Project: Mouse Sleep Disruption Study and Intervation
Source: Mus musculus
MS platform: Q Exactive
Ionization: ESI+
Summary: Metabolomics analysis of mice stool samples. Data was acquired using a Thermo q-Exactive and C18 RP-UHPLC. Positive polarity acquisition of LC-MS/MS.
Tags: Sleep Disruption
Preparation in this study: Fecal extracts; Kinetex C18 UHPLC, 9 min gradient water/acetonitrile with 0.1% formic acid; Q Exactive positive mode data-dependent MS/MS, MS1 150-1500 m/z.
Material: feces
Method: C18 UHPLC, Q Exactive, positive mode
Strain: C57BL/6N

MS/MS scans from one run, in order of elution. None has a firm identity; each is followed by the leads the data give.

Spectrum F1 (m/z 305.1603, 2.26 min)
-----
- m/z=70.065, i=100, assignment=C4H8N+
- m/z=71.069, i=4
- m/z=86.097, i=3
- m/z=112.087, i=60, assignment=C5H10N3+ (loss of C10H11NO3)
- m/z=113.090, i=3
- m/z=177.055, i=2
- m/z=215.128, i=7, assignment=C12H15N4+ (loss of C3H6O3)
- m/z=305.162, i=13, assignment=precursor
-----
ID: Ion formula probably C15H21N4O3+. (p = 0.54).
Chance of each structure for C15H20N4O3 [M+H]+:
13% COc1cc(C=CC(=O)NC2CCCN2C(=N)N)ccc1O (in silico)
87% not listed

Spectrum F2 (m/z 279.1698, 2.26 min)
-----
- m/z=70.065, i=3
- m/z=84.081, i=3
- m/z=86.097, i=100, assignment=C5H12N+ (loss of C10H11NO3)
- m/z=87.100, i=6
- m/z=92.050, i=4
- m/z=108.044, i=6, assignment=C6H6NO+ (loss of C9H17NO2)
- m/z=120.081, i=60, assignment=C8H10N+ (loss of C7H13NO3)
- m/z=121.084, i=5
- m/z=124.087, i=15
- m/z=149.023, i=4, assignment=C8H5O3+ (loss of C7H18N2)
- m/z=156.012, i=15
- m/z=162.056, i=7, assignment=C9H8NO2+ (loss of C6H15NO)
- m/z=166.087, i=11, assignment=C9H12NO2+ (loss of C6H11NO)
- m/z=204.044, i=35
- m/z=205.047, i=3
- m/z=211.034, i=3
- m/z=237.035, i=5
- m/z=238.999, i=2
- m/z=279.171, i=7, assignment=precursor
-----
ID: [M+H]+ of C15H22N2O3; a weak lead is H-Ile-Phe, CCC(C)C(N)C(=O)NC(Cc1ccccc1)C(=O)O or something close to it. (p = 0.55).
Chance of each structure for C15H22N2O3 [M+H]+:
26% H-Ile-Phe, CCC(C)C(N)C(=O)NC(Cc1ccccc1)C(=O)O
7% H-Leu-Phe-OH, CC(C)CC(N)C(=O)NC(Cc1ccccc1)C(=O)O
67% not listed

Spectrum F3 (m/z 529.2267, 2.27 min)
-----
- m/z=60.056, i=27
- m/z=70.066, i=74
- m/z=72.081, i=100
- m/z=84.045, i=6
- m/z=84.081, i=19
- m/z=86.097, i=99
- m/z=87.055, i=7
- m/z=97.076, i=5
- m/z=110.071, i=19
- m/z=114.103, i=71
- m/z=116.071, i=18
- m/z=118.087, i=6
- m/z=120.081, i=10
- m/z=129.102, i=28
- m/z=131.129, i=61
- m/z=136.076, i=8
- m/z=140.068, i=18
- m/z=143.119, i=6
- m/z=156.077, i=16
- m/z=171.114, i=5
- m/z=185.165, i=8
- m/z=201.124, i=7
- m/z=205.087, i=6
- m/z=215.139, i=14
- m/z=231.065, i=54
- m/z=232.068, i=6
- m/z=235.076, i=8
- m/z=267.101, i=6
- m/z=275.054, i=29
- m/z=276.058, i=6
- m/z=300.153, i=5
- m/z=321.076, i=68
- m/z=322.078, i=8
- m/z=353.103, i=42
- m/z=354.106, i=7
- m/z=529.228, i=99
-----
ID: By mass alone: 143.119 C7H15N2O+, 131.129 C5H15N4+, 120.081 C8H10N+, 118.087 C5H12NO2+, 116.071 C5H10NO2+, 97.076 C5H9N2+, 87.055 C3H7N2O+, 86.097 C5H12N+, 84.081 C5H10N+, 84.045 C4H6NO+, 72.081 C4H10N+, 70.066 C4H8N+. Commonly read as 86.097 (leucine or isoleucine immonium), 84.081 (lysine or pipecolate immonium), 70.066 (proline immonium), though other structures fit.

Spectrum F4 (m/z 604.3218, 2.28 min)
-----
- m/z=56.050, i=7, assignment=C3H6N+
- m/z=70.066, i=65, assignment=C4H8N+
- m/z=72.081, i=42, assignment=C4H10N+
- m/z=84.045, i=12, assignment=C4H6NO+
- m/z=84.081, i=48, assignment=C5H10N+
- m/z=86.097, i=100, assignment=C5H12N+
- m/z=102.055, i=13, assignment=C4H8NO2+
- m/z=110.071, i=9, assignment=C5H8N3+
- m/z=116.071, i=44, assignment=C5H10NO2+
- m/z=120.081, i=7, assignment=C8H10N+
- m/z=129.102, i=9, assignment=C6H13N2O+
- m/z=136.076, i=14, assignment=C8H10NO+
- m/z=150.091, i=15, assignment=C9H12NO+
- m/z=159.092, i=9, assignment=C10H11N2+
- m/z=162.091, i=7, assignment=C10H12NO+
- m/z=173.129, i=7, assignment=C8H17N2O2+
- m/z=173.145, i=6
- m/z=180.101, i=10, assignment=C10H14NO2+
- m/z=181.190, i=8
- m/z=185.092, i=8, assignment=C8H13N2O3+
- m/z=201.125, i=7
- m/z=206.118, i=81, assignment=C12H16NO2+
- m/z=213.125, i=7, assignment=C10H17N2O3+
- m/z=215.139, i=8, assignment=C10H19N2O3+
- m/z=275.176, i=9, assignment=C16H23N2O2+
- m/z=454.270, i=10, assignment=C23H38N2O7+•
- m/z=524.261, i=8, assignment=C25H38N3O9+ (loss of CH8N2O2)
- m/z=550.281, i=8
-----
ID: Ion formula probably C26H46N5O11+. This scan alone may not settle the call. (p = 0.72)

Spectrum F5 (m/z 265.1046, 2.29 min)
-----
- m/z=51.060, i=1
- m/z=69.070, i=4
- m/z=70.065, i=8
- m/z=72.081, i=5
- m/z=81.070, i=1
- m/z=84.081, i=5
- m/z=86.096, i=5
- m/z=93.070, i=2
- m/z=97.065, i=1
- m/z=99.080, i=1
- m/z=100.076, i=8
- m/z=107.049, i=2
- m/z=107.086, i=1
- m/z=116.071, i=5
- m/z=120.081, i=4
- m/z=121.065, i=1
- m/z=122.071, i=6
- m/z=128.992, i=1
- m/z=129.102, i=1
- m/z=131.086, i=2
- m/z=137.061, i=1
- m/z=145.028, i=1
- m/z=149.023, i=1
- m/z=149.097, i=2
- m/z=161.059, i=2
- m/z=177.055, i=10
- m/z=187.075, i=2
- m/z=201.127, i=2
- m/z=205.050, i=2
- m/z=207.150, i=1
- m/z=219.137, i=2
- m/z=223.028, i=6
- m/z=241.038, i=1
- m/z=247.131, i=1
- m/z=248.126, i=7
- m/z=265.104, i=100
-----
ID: By mass alone: 149.097 C10H13O+, 137.061 C8H9O2+, 121.065 C8H9O+, 120.081 C8H10N+, 116.071 C5H10NO2+, 107.086 C8H11+, 97.065 C6H9O+, 93.070 C7H9+, 86.096 C5H12N+, 84.081 C5H10N+, 81.070 C6H9+, 72.081 C4H10N+, 70.065 C4H8N+, 69.070 C5H9+. Commonly read as 120.081 (phenylalanine immonium), 86.096 (leucine or isoleucine immonium), 84.081 (lysine or pipecolate immonium), though other structures fit.

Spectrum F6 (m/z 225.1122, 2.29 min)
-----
- m/z=58.066, i=8
- m/z=67.055, i=6, assignment=C5H7+ (loss of C7H10O4)
- m/z=76.040, i=15
- m/z=79.055, i=6, assignment=C6H7+ (loss of C6H10O4)
- m/z=81.070, i=7, assignment=C6H9+ (loss of C6H8O4)
- m/z=91.054, i=15, assignment=C7H7+ (loss of C5H10O4)
- m/z=93.070, i=17, assignment=C7H9+ (loss of C5H8O4)
- m/z=107.086, i=8, assignment=C8H11+ (loss of C4H6O4)
- m/z=109.101, i=45, assignment=C8H13+ (loss of C4H4O4)
- m/z=113.964, i=10
- m/z=117.070, i=7, assignment=C9H9+ (loss of C3H8O4)
- m/z=119.086, i=100, assignment=C9H11+ (loss of C3H6O4)
- m/z=120.089, i=12
- m/z=121.065, i=10, assignment=C8H9O+ (loss of C4H8O3)
- m/z=123.117, i=17, assignment=C9H15+ (loss of C3H2O4)
- m/z=125.060, i=8, assignment=C7H9O2+ (loss of C5H8O2)
- m/z=133.101, i=28, assignment=C10H13+ (loss of C2H4O4)
- m/z=137.096, i=26, assignment=C9H13O+ (loss of C3H4O3)
- m/z=141.959, i=8
- m/z=147.080, i=9, assignment=C10H11O+ (loss of C2H6O3)
- m/z=151.112, i=7, assignment=C10H15O+ (loss of C2H2O3)
- m/z=155.975, i=7
- m/z=159.970, i=6
- m/z=161.096, i=35, assignment=C11H13O+ (loss of CH2O2 + H2O)
- m/z=162.008, i=7
- m/z=162.055, i=6
- m/z=164.061, i=10
- m/z=165.055, i=22, assignment=C9H9O3+ (loss of C3H8O)
- m/z=165.091, i=33, assignment=C10H13O2+ (loss of C2H4O2)
- m/z=167.071, i=10, assignment=C9H11O3+ (loss of C3H6O)
- m/z=179.107, i=45, assignment=C11H15O2+ (loss of CH2O2)
- m/z=180.111, i=8
- m/z=180.138, i=7
- m/z=189.091, i=8, assignment=C12H13O2+ (loss of 2 H2O)
- m/z=200.972, i=6
- m/z=225.110, i=7, assignment=precursor
-----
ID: Ion C12H17O4+, likely [M+H]+ of C12H16O4; structure open. (p = 0.84)

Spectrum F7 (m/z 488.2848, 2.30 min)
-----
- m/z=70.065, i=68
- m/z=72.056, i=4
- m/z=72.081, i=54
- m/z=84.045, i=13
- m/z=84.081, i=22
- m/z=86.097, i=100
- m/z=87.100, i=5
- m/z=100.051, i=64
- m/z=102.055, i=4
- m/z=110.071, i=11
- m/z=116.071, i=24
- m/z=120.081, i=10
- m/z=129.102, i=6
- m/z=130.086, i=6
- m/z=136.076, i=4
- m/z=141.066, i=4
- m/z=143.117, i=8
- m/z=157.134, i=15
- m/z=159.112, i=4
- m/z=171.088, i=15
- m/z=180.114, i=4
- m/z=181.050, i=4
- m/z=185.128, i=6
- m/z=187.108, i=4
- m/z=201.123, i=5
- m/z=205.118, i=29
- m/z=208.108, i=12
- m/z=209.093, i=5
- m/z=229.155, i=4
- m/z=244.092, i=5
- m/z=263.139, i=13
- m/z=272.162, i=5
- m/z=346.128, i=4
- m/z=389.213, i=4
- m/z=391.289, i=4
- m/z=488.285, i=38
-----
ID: By mass alone: 120.081 C8H10N+, 116.071 C5H10NO2+, 86.097 C5H12N+, 84.081 C5H10N+, 84.045 C4H6NO+, 72.081 C4H10N+, 70.065 C4H8N+. Commonly read as 86.097 (leucine or isoleucine immonium), 84.081 (lysine or pipecolate immonium), 70.065 (proline immonium), though other structures fit.

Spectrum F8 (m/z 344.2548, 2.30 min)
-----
- m/z=70.065, i=6, assignment=C4H8N+
- m/z=72.081, i=30, assignment=C4H10N+
- m/z=86.097, i=100, assignment=C5H12N+
- m/z=87.100, i=5
- m/z=105.034, i=2
- m/z=116.071, i=4, assignment=C5H10NO2+
- m/z=132.102, i=3
- m/z=163.075, i=4
- m/z=185.165, i=62, assignment=C10H21N2O+ (loss of C7H13NO3)
- m/z=186.168, i=6
- m/z=199.180, i=11, assignment=C11H23N2O+ (loss of C6H11NO3)
- m/z=213.160, i=22, assignment=C11H21N2O2+ (loss of C6H13NO2)
- m/z=214.164, i=3
- m/z=227.176, i=4, assignment=C12H23N2O2+ (loss of C5H11NO2)
- m/z=231.170, i=3
- m/z=245.186, i=5, assignment=C12H25N2O3+ (loss of C5H9NO)
- m/z=344.250, i=2
-----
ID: [M+H]+ of C17H33N3O4; a weak lead is Val-Leu-Ile, CCC(C)C(NC(=O)C(CC(C)C)NC(=O)C(N)C(C)C)C(=O)O or something close to it. Class: Polypeptides. (p = 0.52).
Chance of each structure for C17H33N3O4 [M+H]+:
6% Val-Ile-Ile, CCC(C)C(NC(=O)C(NC(=O)C(N)C(C)C)C(C)CC)C(=O)O
4% Val-Ile-Leu, CCC(C)C(NC(=O)C(N)C(C)C)C(=O)NC(CC(C)C)C(=O)O
3% Val-Leu-Ile, CCC(C)C(NC(=O)C(CC(C)C)NC(=O)C(N)C(C)C)C(=O)O
87% not listed

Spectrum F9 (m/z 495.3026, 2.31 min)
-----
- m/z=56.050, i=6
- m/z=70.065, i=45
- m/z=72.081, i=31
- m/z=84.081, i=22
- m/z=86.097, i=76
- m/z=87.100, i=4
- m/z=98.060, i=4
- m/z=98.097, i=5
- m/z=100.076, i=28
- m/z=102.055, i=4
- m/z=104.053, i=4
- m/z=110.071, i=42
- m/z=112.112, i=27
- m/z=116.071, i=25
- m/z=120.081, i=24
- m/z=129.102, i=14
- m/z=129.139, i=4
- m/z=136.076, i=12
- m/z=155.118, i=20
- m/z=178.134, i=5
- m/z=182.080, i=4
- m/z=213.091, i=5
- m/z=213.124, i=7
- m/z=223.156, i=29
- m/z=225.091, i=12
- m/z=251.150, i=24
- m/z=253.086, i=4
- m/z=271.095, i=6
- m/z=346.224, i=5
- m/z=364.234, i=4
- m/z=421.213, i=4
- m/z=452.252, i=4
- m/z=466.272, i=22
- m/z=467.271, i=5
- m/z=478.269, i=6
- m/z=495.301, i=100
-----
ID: By mass alone: 120.081 C8H10N+, 116.071 C5H10NO2+, 112.112 C7H14N+, 98.097 C6H12N+, 86.097 C5H12N+, 84.081 C5H10N+, 72.081 C4H10N+, 70.065 C4H8N+, 56.050 C3H6N+. Commonly read as 120.081 (phenylalanine immonium), 86.097 (leucine or isoleucine immonium), 84.081 (lysine or pipecolate immonium), though other structures fit.

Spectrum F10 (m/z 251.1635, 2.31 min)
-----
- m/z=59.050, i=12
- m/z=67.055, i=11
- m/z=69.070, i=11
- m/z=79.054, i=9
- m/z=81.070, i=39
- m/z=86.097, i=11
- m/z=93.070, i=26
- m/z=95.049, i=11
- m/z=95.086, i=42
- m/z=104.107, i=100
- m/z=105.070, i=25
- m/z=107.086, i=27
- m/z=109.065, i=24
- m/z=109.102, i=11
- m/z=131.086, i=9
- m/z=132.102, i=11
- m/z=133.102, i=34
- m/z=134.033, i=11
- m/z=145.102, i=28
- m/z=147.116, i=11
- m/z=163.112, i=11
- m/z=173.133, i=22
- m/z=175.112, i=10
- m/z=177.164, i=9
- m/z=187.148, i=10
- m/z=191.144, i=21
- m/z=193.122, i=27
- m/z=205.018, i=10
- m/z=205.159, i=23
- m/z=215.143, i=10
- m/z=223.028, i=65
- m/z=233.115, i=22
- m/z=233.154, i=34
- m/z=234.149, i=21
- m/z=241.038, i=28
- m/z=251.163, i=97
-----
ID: Mass differences fit H2O to 233.154, CH2O2 to 205.159, C2H4O2 to 191.144, CH2O2 + H2O to 187.148. By mass alone: 173.133 C13H17+, 147.116 C11H15+, 145.102 C11H13+, 133.102 C10H13+, 131.086 C10H11+, 109.102 C8H13+, 107.086 C8H11+, 105.070 C8H9+, 104.107 C5H14NO+, 95.086 C7H11+, 93.070 C7H9+, 86.097 C5H12N+, 81.070 C6H9+, 79.054 C6H7+, 69.070 C5H9+, 67.055 C5H7+, 59.050 C3H7O+. Commonly read as 104.107 (choline), though other structures fit.

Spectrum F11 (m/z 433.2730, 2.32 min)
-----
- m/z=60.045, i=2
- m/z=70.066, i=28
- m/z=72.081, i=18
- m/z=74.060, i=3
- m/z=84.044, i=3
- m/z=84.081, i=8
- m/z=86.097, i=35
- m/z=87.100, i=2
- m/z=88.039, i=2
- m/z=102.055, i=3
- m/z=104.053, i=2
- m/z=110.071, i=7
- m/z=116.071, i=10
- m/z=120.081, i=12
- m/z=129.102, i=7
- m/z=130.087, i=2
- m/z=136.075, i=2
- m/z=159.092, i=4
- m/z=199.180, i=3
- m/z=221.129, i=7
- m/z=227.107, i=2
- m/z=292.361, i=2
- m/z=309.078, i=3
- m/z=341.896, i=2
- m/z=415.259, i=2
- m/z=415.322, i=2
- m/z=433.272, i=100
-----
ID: By mass alone: 130.087 C6H12NO2+, 120.081 C8H10N+, 116.071 C5H10NO2+, 102.055 C4H8NO2+, 88.039 C3H6NO2+, 86.097 C5H12N+, 84.081 C5H10N+, 84.044 C4H6NO+, 74.060 C3H8NO+, 72.081 C4H10N+, 70.066 C4H8N+, 60.045 C2H6NO+. Commonly read as 120.081 (phenylalanine immonium), 86.097 (leucine or isoleucine immonium), 84.081 (lysine or pipecolate immonium), though other structures fit.

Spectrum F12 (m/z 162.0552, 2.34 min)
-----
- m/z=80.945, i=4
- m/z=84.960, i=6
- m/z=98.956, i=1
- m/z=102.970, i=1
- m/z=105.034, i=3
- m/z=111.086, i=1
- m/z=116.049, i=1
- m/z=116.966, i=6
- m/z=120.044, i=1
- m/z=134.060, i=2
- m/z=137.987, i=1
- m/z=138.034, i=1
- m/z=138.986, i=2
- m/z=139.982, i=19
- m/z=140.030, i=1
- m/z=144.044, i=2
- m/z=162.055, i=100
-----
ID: Ion formula probably C9H8NO2+. Possibly formed in the source.

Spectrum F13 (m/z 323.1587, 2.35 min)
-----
- m/z=86.097, i=3
- m/z=124.076, i=24, assignment=C7H10NO+ (loss of C9H13NO4)
- m/z=125.079, i=2
- m/z=136.076, i=11, assignment=C8H10NO+ (loss of C8H13NO4)
- m/z=164.071, i=100, assignment=C9H10NO2+ (loss of C7H13NO3)
- m/z=165.074, i=10
- m/z=182.081, i=88, assignment=C9H12NO3+ (loss of C7H11NO2)
- m/z=183.085, i=9
-----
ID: Ion formula probably C16H23N2O5+. (p = 0.51)

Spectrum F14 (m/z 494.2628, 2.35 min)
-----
- m/z=56.050, i=1, assignment=C3H6N+
- m/z=70.066, i=14, assignment=C4H8N+
- m/z=72.081, i=12, assignment=C4H10N+
- m/z=74.060, i=2, assignment=C3H8NO+
- m/z=84.045, i=2, assignment=C4H6NO+
- m/z=84.081, i=10, assignment=C5H10N+
- m/z=86.097, i=24, assignment=C5H12N+
- m/z=88.040, i=2, assignment=C3H6NO2+
- m/z=98.097, i=2, assignment=C6H12N+
- m/z=100.076, i=7, assignment=C5H10NO+
- m/z=102.055, i=2, assignment=C4H8NO2+
- m/z=110.071, i=6, assignment=C5H8N3+
- m/z=112.112, i=6, assignment=C7H14N+
- m/z=116.071, i=6, assignment=C5H10NO2+
- m/z=120.081, i=10, assignment=C8H10N+
- m/z=129.102, i=4, assignment=C6H13N2O+
- m/z=129.139, i=4, assignment=C7H17N2+
- m/z=136.076, i=5, assignment=C8H10NO+
- m/z=141.041, i=1, assignment=C7H6N2Na+
- m/z=143.118, i=2, assignment=C7H15N2O+
- m/z=155.118, i=6, assignment=C8H15N2O+
- m/z=156.077, i=1, assignment=C6H10N3O2+
- m/z=173.129, i=2, assignment=C8H17N2O2+
- m/z=177.068, i=2
- m/z=187.144, i=2, assignment=C9H19N2O2+
- m/z=193.183, i=1
- m/z=223.156, i=1
- m/z=225.091, i=1, assignment=C15H13O2+
- m/z=249.123, i=2, assignment=C13H17N2O3+
- m/z=251.149, i=1
- m/z=265.085, i=2
- m/z=271.096, i=1
- m/z=316.200, i=1, assignment=C16H27N3NaO2+ (loss of C10H10O3)
- m/z=452.253, i=2, assignment=C24H35N3NaO4+ (loss of C2H2O)
- m/z=466.271, i=5, assignment=C25H37N3NaO4+ (loss of CO)
- m/z=494.263, i=100, assignment=precursor
-----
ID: Ion C26H37N3NaO5+, likely [M+Na]+ of C26H37N3O5; structure open. Another ion of the same compound would help confirm this. (p = 0.88)

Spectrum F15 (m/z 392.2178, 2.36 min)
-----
- m/z=57.070, i=9, assignment=C4H9+
- m/z=70.065, i=19, assignment=C4H8N+
- m/z=71.086, i=16, assignment=C5H11+
- m/z=72.081, i=9, assignment=C4H10N+
- m/z=81.070, i=3
- m/z=84.081, i=6, assignment=C5H10N+
- m/z=85.065, i=2
- m/z=86.097, i=34, assignment=C5H12N+
- m/z=88.076, i=19, assignment=C4H10NO+
- m/z=95.086, i=2
- m/z=98.096, i=24, assignment=C6H12N+
- m/z=109.065, i=2
- m/z=116.071, i=12, assignment=C5H10NO2+
- m/z=120.081, i=14, assignment=C8H10N+
- m/z=133.101, i=2
- m/z=136.076, i=3
- m/z=146.059, i=3
- m/z=149.023, i=100, assignment=C8H5O3+
- m/z=150.027, i=10
- m/z=155.118, i=3
- m/z=166.086, i=6, assignment=C9H12NO2+
- m/z=167.035, i=11, assignment=C8H7O4+
- m/z=171.150, i=10, assignment=C9H19N2O+
- m/z=199.144, i=51, assignment=C10H19N2O2+ (loss of C10H11NO3)
- m/z=200.147, i=6
- m/z=227.139, i=8, assignment=C11H19N2O3+ (loss of C9H11NO2)
- m/z=319.175, i=2
-----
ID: Ion C20H30N3O5+, likely [M+H]+ of C20H29N3O5; structure open. (p = 0.90)

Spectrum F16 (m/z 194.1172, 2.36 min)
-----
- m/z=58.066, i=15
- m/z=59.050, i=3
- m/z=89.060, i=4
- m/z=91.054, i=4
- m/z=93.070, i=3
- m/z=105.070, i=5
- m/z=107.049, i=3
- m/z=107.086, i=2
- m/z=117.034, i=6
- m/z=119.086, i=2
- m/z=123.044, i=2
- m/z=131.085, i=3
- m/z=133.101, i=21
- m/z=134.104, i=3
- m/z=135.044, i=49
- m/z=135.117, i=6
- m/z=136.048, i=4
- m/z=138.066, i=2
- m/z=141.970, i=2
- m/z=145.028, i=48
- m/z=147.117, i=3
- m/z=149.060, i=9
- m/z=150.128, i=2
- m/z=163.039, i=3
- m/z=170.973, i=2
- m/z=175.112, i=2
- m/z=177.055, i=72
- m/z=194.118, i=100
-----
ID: Ion formula probably C11H16NO2+.
